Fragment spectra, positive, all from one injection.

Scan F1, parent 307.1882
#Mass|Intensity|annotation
97.064|9|C6H9O+
105.033|26|C7H5O+
109.064|12|C7H9O+
135.081|9|C9H11O+
137.097|8|C9H13O+
145.102|13|C11H13+
161.095|8|C11H13O+
179.003|12|
205.120|10|
215.024|17|
262.217|8|
290.213|24|
291.216|10|
307.188|100|precursor
Annotation?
Ion formula probably C18H27O4+. This scan alone may not settle the call. Observed at 4.5 min.

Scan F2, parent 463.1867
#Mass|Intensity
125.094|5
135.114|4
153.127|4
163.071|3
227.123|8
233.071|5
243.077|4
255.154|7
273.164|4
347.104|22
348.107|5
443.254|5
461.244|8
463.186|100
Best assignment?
No annotation. Observed at 5.4 min.

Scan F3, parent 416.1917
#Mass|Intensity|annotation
99.044|10|C5H7O2+
105.034|17|C7H5O+
133.101|6|C10H13+
135.081|9|C9H11O+
145.049|7|C6H9O4+
149.060|100|C9H9O2+
149.096|6|C10H13O+
150.063|11|
165.092|8|C10H13O2+
167.070|8|C9H11O3+
181.049|7|C9H9O4+
209.116|6|C12H17O3+
233.105|8|
414.324|7|
Best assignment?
Ion C19H30NO9+, likely [M+NH4]+ of C19H26O9; structure open. Class: Benzene and substituted derivatives. This scan alone may not settle the call. Observed at 4.5 min.
Chance of each structure for C19H26O9 [M+NH4]+: 19% O=C(O)CCC(=O)OCCOCCOCCOCCOC(=O)c1ccccc1 (in silico); 81% none of these

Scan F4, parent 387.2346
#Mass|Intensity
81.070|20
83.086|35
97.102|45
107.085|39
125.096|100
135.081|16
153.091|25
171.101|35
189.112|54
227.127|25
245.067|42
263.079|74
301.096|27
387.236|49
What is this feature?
Fragments with one fitting formula: 97.102 C7H13+, 83.086 C6H11+. Observed at 4.7 min.

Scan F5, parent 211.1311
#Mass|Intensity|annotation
77.039|6|C6H5+
79.056|5|C6H7+
91.054|7|C7H7+
95.049|20|C6H7O+
95.086|5|C7H11+
105.033|100|C7H5O+
106.037|6|
149.058|50|C9H9O2+ (C3H10O lost)
151.112|4|C10H15O+ (C2H4O2 lost)
What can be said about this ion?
Ion C12H19O3+, likely [M+H]+ of C12H18O3; structure open. Observed at 5.0 min.

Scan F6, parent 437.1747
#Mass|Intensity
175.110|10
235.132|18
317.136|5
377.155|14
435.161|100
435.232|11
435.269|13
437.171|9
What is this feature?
Ion C20H30NaO9+, likely [M+Na]+ of C20H30O9; structure open. Observed at 4.8 min.

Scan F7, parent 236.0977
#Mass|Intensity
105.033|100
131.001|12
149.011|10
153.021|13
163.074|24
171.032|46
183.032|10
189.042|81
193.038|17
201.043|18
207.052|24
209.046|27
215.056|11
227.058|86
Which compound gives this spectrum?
Unassigned. Observed at 4.9 min.

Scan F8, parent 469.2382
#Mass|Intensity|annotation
95.083|10|
123.078|10|C6H12NaO+
125.095|18|
135.117|10|C10H15+
149.060|15|C9H9O2+
163.109|11|C9H16NaO+
225.109|10|C10H18NaO4+
227.126|14|
233.075|36|
261.107|91|C13H18NaO4+
277.066|15|
381.092|10|
467.255|15|
469.236|100|
Best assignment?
Ion formula probably C22H38NaO9+. Observed at 5.1 min.

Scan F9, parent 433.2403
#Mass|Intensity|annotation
83.086|6|C6H11+
97.101|22|C7H13+
107.085|9|C8H11+
125.096|54|C8H13O+
135.079|5|C9H11O+
153.091|8|C9H13O2+
171.101|22|C9H15O3+
189.111|42|C9H17O4+
227.127|100|C12H19O4+
228.130|13|
245.137|50|C12H21O5+
246.140|5|
397.220|10|C21H33O7+ (2 H2O lost)
415.230|17|C21H35O8+ (H2O lost)
What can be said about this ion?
Ion formula probably C21H37O9+. Observed at 4.9 min.

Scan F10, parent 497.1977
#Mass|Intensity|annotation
117.070|7|C9H9+
133.101|4|
157.100|4|
175.111|6|
259.092|22|C13H16NaO4+
261.109|100|C13H18NaO4+
262.112|8|
317.135|7|C16H22NaO5+
377.155|12|C18H26NaO7+
437.177|15|C20H30NaO9+ (C2H4O2 lost)
495.255|4|
497.199|17|precursor
What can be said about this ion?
Ion formula probably C22H34NaO11+. This scan alone may not settle the call. Observed at 4.8 min.

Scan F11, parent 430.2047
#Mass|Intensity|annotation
97.101|21|C7H13+
107.086|12|C8H11+
125.096|55|C8H13O+
149.059|34|C9H9O2+
153.090|9|C9H13O2+
171.102|32|C9H15O3+
175.111|18|C12H15O+
189.112|57|C9H17O4+
227.127|100|C12H19O4+
228.131|8|
235.132|28|C14H19O3+
245.137|94|C12H21O5+
397.220|14|
415.232|13|
Annotation?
Ion C20H32NO9+, likely [M+NH4]+ of C20H28O9; structure open. Class: Benzene and substituted derivatives. This scan alone may not settle the call. Observed at 4.8 min.

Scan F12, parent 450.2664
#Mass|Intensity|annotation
97.100|14|C7H13+
125.095|48|C8H13O+
153.090|8|C9H13O2+
171.099|18|
189.111|49|C9H17O4+
227.126|100|C12H19O4+
228.130|14|
245.137|65|C12H21O5+
246.141|7|
263.080|6|
397.218|17|C21H33O7+ (2 H2O + NH3 lost)
415.230|22|C21H35O8+ (H2O + NH3 lost)
416.234|7|
447.235|9|
Best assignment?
Ion formula probably C21H40NO9+. Observed at 4.9 min.

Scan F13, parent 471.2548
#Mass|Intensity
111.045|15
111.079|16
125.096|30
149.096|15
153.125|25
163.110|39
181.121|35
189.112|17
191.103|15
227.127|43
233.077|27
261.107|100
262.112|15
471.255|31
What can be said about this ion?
No confident match or formula. Observed at 5.0 min.

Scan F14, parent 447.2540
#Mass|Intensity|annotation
97.100|8|C7H13+
105.033|15|C7H5O+
121.101|9|C9H13+
139.111|12|C9H15O+
149.022|26|C8H5O3+
149.058|100|C9H9O2+
150.062|9|
189.110|8|C9H17O4+
203.126|9|C10H19O4+
227.125|19|
241.140|19|
245.135|10|C19H17+
259.152|10|C13H23O5+
429.244|9|C22H37O8+ (H2O lost)
What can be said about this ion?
Ion formula probably C22H39O9+. Observed at 5.1 min.

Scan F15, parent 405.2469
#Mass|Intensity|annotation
83.086|11|C6H11+
97.102|52|C7H13+
107.085|25|C8H11+
125.096|100|C8H13O+
135.080|9|C9H11O+
143.106|11|C8H15O2+
153.091|16|C9H13O2+
171.101|34|C9H15O3+
189.112|58|C9H17O4+
217.143|49|C11H21O4+
227.127|48|C12H19O4+
245.137|56|C12H21O5+
369.225|13|C20H33O6+ (2 H2O lost)
387.236|38|C20H35O7+ (H2O lost)
Best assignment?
Ion formula probably C20H37O8+. Observed at 4.7 min.

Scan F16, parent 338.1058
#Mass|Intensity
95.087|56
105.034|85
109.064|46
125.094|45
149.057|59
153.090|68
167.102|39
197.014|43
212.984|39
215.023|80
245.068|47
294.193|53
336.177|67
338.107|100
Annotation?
Tentatively Diethylene glycol dibenzoate, O=C(OCCOCCOC(=O)c1ccccc1)c1ccccc1 (C18H18O5, [M+Na]+). What was isolated is the M+1 isotope of that ion. Observed at 4.9 min.

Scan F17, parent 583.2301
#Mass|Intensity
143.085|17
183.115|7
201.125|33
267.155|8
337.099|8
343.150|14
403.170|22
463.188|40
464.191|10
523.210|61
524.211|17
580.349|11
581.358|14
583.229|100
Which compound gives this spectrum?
Precursor loses C2H4O2 to 523.210, C6H12O6 to 403.170. Observed at 5.0 min.

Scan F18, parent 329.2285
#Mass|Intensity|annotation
95.085|7|C7H11+
97.101|7|C7H13+
105.033|31|C7H5O+
109.102|10|C8H13+
125.094|6|
139.110|18|
149.059|100|C9H9O2+
151.110|9|C10H15O+
155.105|7|C9H15O2+
157.121|17|C9H17O2+
173.117|8|C9H17O3+
193.120|10|
211.132|8|C12H19O3+
293.209|17|C18H29O3+ (2 H2O lost)
Annotation?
Tentatively the lipid FA 18:2;O3 (C18H32O5, [M+H]+). Observed at 5.0 min.

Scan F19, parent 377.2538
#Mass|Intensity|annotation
81.071|9|C6H9+
97.102|42|C7H13+
105.035|15|C7H5O+
107.086|17|C8H11+
125.096|54|C8H13O+
143.106|23|C8H15O2+
149.060|51|C9H9O2+
199.132|8|C11H19O3+
215.020|9|
217.144|100|C11H21O4+
218.146|12|
359.244|25|C19H35O6+ (H2O lost)
360.248|8|
375.177|12|
What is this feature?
Ion formula probably C19H37O7+. Observed at 4.5 min.

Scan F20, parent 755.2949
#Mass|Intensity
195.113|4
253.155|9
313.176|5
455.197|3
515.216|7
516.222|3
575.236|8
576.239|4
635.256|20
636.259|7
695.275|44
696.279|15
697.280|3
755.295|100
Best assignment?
Precursor loses C2H4O2 to 695.275, C6H12O6 to 575.236. Observed at 5.5 min.

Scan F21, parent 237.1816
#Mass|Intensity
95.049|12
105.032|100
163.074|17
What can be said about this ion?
Ranked ion formulas (unconfirmed): C10H25N2O4+, score 0.08. Observed at 5.2 min.

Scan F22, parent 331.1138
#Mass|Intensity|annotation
105.034|28|C7H5O+
149.059|100|
150.063|11|
331.113|16|precursor
Identity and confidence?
Ion C16H20NaO6+, likely [M+Na]+ of C16H20O6; structure open. Observed at 4.8 min.
Chance of each structure for C16H20O6 [M+Na]+: 9% 2-[2-(2-prop-2-enoyloxyethoxy)ethoxy]ethyl benzoate, C=CC(=O)OCCOCCOCCOC(=O)c1ccccc1; 8% CCOC(=O)CC1(C2(c3ccccc3)OCCO2)OCCO1; 83% none of these

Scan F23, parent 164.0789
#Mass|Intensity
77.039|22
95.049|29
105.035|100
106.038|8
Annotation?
The ion is C10H11O2+. What was isolated is the M+1 isotope of that ion. Observed at 4.5 min.

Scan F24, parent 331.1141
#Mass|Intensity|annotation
105.033|26|C7H5O+
113.059|6|C6H9O2+
121.027|47|C7H5O2+
122.031|4|
149.058|100|C9H9O2+
150.061|10|
165.053|42|
166.056|5|
Annotation?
Ion C18H19O6+, likely [M+H]+ of C18H18O6; structure open. Class: Benzene and substituted derivatives. Observed at 5.1 min.
Chance of each structure for C18H18O6 [M+H]+: 16% O=C(OCCOCCOC(=O)c1ccc(O)cc1)c1ccccc1 (in silico); 3% O=C(OCCOCCOC(=O)c1ccccc1O)c1ccccc1 (in silico); 81% none of these

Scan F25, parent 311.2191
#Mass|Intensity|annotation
93.069|9|C7H9+
95.086|10|C7H11+
97.065|8|C6H9O+
105.033|65|C7H5O+
107.084|12|C8H11+
109.100|12|C8H13+
121.100|8|C9H13+
123.080|9|C8H11O+
137.096|9|C9H13O+
139.112|7|C9H15O+
149.058|100|C9H9O2+
165.089|16|
217.072|12|
235.083|19|
Identity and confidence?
The ion is C18H31O4+. This scan alone may not settle the call. Observed at 5.0 min.

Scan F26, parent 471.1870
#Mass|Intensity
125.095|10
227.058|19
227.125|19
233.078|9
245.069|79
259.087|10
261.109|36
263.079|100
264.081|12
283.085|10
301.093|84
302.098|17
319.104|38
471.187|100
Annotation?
Ranked ion formulas (unconfirmed): C23H27N4O7+, score 0.21; C21H32N2O8P+, score 0.10. Observed at 4.9 min.

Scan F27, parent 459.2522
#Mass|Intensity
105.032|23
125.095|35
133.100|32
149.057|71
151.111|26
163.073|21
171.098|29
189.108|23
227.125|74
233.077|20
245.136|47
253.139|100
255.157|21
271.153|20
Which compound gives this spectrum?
Unassigned. Observed at 5.3 min.

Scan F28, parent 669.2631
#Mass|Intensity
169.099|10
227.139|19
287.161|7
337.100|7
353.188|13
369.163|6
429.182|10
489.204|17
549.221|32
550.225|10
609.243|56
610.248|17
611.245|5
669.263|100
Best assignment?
Precursor loses C2H4O2 to 609.243, C6H12O6 to 489.204. Observed at 5.3 min.

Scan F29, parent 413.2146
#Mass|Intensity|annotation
99.044|5|C5H7O2+
105.034|7|C7H5O+
107.087|5|C8H11+
125.096|7|C8H13O+
149.061|11|
149.096|7|C10H13O+
153.092|5|C9H13O2+
197.015|7|
209.119|6|
215.023|7|
296.100|9|
351.141|5|C17H23N2O4S+ (C3H10O lost)
411.199|14|
413.214|100|precursor
Annotation?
Ion formula probably C20H33N2O5S+. This scan alone may not settle the call. Observed at 4.4 min.

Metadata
Source: Homo sapiens
Acquired on: maXis
Preparation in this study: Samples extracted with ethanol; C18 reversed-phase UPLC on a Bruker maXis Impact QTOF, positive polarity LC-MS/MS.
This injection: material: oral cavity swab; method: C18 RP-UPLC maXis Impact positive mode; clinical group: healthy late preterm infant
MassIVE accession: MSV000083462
